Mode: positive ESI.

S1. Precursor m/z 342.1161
85.029 5 <C4H5O2+>
116.072 2
148.078 3
164.034 10 <C8H6NO3+ loss of C5H15NaO5>
180.030 17 <C8H6NO4+ loss of C5H15NaO4>
180.063 100 <C7H11NNaO3+ loss of C6H10O5>
181.050 5 <C9H9O4+ loss of C4H12NNaO4>
181.069 8
342.116 19 <C13H21NNaO8+ precursor>
Best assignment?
C13H21NNaO8+; most likely C13H21NO8 as [M+Na]+. No structure assigned. (p = 0.83). Elutes at 0.6 min.

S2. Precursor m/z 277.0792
94.026 12 <C3H5NNaO+ loss of C8H9NO4>
96.005 2
112.037 37 <C3H7NNaO2+ loss of C8H7NO3>
160.037 11 <C7H7NNaO2+ loss of C4H7NO3>
174.053 4 <C8H9NNaO2+ loss of C3H5NO3>
182.081 4 <C9H12NO3+ loss of C2H2NNaO2>
188.032 17 <C8H7NNaO3+ loss of C3H7NO2>
189.035 2
204.063 94 <C9H11NNaO3+ loss of C2H3NO2>
205.067 12
229.058 19 <C10H10N2NaO3+ loss of CH4O2>
230.062 3
259.069 100 <C11H12N2NaO4+ loss of H2O>
260.072 14
277.079 52 <C11H14N2NaO5+ precursor>
Best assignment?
Ion formula probably C11H14N2NaO5+. Another ion of the same compound would help confirm this. (p = 0.84). Elutes at 0.6 min.

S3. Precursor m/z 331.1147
85.029 12 <C4H5O2+>
86.097 3
97.028 4
127.041 4
145.050 2
150.055 15 <C8H8NO2+ loss of C5H11NO6>
151.059 3
152.034 100 <C7H6NO3+ loss of C6H13NO5>
153.038 9
157.134 2
168.029 26 <C7H6NO4+ loss of C6H13NO4>
169.035 6
169.049 3
Best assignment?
C13H19N2O8+; most likely C13H15NO8 as [M+NH4]+. No structure assigned. (p = 0.71). Elutes at 0.6 min.

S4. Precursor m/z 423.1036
110.060 13 <C6H8NO+>
122.060 6 <C7H8NO+>
123.044 5 <C7H7O2+>
138.055 35 <C7H8NO2+>
139.039 27 <C7H7O3+>
140.071 5 <C7H10NO2+>
166.050 100 <C8H8NO3+>
167.053 9
175.076 11 <C11H11O2+>
194.046 4
196.061 6 <C9H10NO4+>
203.070 17 <C12H11O3+>
216.065 6 <C12H10NO3+>
220.097 4 <C12H14NO3+>
230.081 5 <C13H12NO3+ loss of C5H7NO7>
244.060 5 <C13H10NO4+ loss of C5H9NO6>
258.076 7 <C14H12NO4+ loss of C4H7NO6>
276.086 8 <C14H14NO5+ loss of C4H5NO5>
Identity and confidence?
Tentatively DIMBOA, COc1ccc2c(c1)OC(O)C(=O)N2O (C9H9NO5, [2M+H]+). Another ion of the same compound would help confirm this. (p = 0.63). Elutes at 0.6 min.

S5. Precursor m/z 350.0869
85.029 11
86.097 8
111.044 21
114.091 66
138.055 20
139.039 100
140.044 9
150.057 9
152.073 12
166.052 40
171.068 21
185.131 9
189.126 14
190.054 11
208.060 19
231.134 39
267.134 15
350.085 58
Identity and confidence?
Fragments with one fitting formula: 139.039 C7H7O3+, 138.055 C7H8NO2+, 114.091 C6H12NO+, 111.044 C6H7O2+. Elutes at 0.6 min.

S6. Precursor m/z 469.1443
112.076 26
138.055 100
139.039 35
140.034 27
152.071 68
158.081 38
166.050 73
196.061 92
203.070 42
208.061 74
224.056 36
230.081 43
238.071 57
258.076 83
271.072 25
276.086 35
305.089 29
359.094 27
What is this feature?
Fragments with one fitting formula: 158.081 C7H12NO3+, 152.071 C8H10NO2+, 140.034 C6H6NO3+, 139.039 C7H7O3+, 138.055 C7H8NO2+, 112.076 C6H10NO+. Ranked ion formulas (unconfirmed): C20H25N2O11+ 0.37. Elutes at 0.6 min.

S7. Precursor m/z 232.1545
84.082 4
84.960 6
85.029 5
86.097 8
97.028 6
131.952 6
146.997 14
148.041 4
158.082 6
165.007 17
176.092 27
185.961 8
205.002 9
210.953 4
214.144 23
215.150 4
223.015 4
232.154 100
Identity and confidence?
The ion is C11H22NO4+. This scan alone may not settle the call. Elutes at 0.5 min.

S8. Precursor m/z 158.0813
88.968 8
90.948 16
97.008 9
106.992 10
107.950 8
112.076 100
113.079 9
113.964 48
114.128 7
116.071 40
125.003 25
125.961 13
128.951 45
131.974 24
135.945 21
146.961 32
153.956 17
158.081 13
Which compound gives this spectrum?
C7H12NO3+; most likely C7H11NO3 as [M+H]+. No structure assigned. Some main peaks are unassigned, so the spectrum may be mixed. Elutes at 0.5 min.

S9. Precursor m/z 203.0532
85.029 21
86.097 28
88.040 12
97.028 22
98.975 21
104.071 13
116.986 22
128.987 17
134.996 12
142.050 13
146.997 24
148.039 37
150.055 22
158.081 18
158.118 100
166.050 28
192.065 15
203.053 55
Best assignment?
Fragments with one fitting formula: 97.028 C5H5O2+. Elutes at 0.5 min.

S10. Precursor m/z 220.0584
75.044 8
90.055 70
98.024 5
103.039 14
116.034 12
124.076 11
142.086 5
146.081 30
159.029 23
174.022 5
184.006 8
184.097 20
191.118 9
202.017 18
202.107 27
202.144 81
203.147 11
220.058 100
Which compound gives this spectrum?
Fragments with one fitting formula: 124.076 C7H10NO+, 116.034 C4H6NO3+, 103.039 C4H7O3+, 98.024 C4H4NO2+, 90.055 C3H8NO2+, 75.044 C3H7O2+. Elutes at 0.5 min.

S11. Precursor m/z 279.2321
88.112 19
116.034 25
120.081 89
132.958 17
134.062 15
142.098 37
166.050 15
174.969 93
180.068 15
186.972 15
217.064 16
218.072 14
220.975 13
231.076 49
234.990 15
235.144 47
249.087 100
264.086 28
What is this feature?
Fragments with one fitting formula: 88.112 C5H14N+. Elutes at 0.5 min.

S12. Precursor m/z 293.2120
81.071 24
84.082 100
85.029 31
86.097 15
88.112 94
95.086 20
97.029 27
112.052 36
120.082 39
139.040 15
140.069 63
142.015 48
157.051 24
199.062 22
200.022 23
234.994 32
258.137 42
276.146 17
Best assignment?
Fragments with one fitting formula: 97.029 C5H5O2+, 95.086 C7H11+, 88.112 C5H14N+, 86.097 C5H12N+. Elutes at 0.5 min.

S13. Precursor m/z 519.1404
85.076 21 <C4H9N2+>
107.058 48
130.050 24 <C5H8NO3+>
171.011 100 <C7H7O3S+>
177.033 50
179.049 14
188.035 16
196.043 47 <C9H10NO2S+>
197.029 13 <C5H9O8+>
198.025 14 <C4H8NO8+>
210.025 15 <C5H8NO8+>
251.049 14
272.100 65 <C11H16N2O6+•>
299.068 17 <C12H15N2O5S+>
300.059 12 <C11H12N2O8+•>
317.080 31 <C12H17N2O6S+>
371.091 18 <C15H19N2O7S+ loss of C4H8N2O4>
446.131 16
Which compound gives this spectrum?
Ion formula probably C19H27N4O11S+. This scan alone may not settle the call. (p = 0.74). Elutes at 0.5 min.

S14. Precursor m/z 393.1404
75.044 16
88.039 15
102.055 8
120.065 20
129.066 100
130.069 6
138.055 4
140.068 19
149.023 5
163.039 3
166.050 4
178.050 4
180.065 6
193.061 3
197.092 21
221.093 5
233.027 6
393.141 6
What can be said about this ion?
Ranked ion formulas (unconfirmed): C17H21N4O7+ 0.50. Top candidate: [M+H]+ of C17H20N4O7. Assuming C17H21N4O7+: fragments: 221.093 C11H13N2O3+, 197.092 C9H13N2O3+, 180.065 C9H10NO3+, 178.050 C9H8NO3+, 166.050 C8H8NO3+, 149.023 C8H5O3+, 138.055 C7H8NO2+, 129.066 C5H9N2O2+, 120.065 C4H10NO3+, 102.055 C4H8NO2+, 88.039 C3H6NO2+, 75.044 C3H7O2+. Elutes at 0.5 min.

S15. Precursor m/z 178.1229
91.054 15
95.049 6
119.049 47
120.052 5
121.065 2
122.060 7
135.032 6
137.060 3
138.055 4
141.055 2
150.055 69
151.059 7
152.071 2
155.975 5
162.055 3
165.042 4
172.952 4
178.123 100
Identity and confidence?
Ion formula probably C11H16NO+. Elutes at 0.5 min.

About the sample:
Species: Zea mays with Bacillus subtilis
Acquired on: Q-Exactive
Preparation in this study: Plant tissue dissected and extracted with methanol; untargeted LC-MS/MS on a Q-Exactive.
Material: corn plant tissue
Extract: methanol
Treatment: Bacillus subtilis inoculation
Dataset: Corn-Bacillus Interaction V
Tags: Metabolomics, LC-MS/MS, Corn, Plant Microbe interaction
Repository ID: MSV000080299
